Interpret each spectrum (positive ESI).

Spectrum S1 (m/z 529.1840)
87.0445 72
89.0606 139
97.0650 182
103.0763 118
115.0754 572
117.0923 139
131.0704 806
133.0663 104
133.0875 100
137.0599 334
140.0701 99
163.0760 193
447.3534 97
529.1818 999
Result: Tentatively Lariciresinol p-coumarate, COc1cc(CC2COC(c3ccc(O)c(OC)c3)C2COC(=O)C=Cc2ccc(O)cc2)ccc1O or a related isomer (C29H30O8, [M+Na]+). This ion alone may not settle the call. Estimated probability 0.58. Elutes at 235 s.
Peak assignments: m/z 87.0445 C4H7O2+ | m/z 97.0650 C6H9O+ | m/z 103.0763 C5H11O2+ | m/z 115.0754 C6H11O2+ | m/z 131.0704 C6H11O3+ | m/z 137.0599 C8H9O2+ | m/z 163.0760 C10H11O2+ | m/z 529.1818 C29H30NaO8+ precursor

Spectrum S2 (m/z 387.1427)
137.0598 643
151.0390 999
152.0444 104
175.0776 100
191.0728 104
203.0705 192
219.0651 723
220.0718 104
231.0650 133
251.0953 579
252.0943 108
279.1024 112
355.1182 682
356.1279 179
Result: No confident formula. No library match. Elutes at 238 s.

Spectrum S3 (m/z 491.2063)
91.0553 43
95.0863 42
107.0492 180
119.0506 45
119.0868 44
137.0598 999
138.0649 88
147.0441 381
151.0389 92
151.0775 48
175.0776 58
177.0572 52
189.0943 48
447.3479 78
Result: Tentative composition C29H31O7+. Estimated probability 0.57. Elutes at 239 s.
Peak assignments: m/z 95.0863 C7H11+ | m/z 107.0492 C7H7O+ | m/z 137.0598 C8H9O2+ | m/z 147.0441 C9H7O2+ | m/z 151.0389 C8H7O3+

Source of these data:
Species: Zea mays with Bacillus subtilis
MS platform: Q-Exactive
Preparation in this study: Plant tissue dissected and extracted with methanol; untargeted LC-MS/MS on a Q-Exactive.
Treatment: Bacillus subtilis inoculation
Extract: methanol
Material: corn plant tissue
Dataset: Corn-Bacillus Interaction V
MassIVE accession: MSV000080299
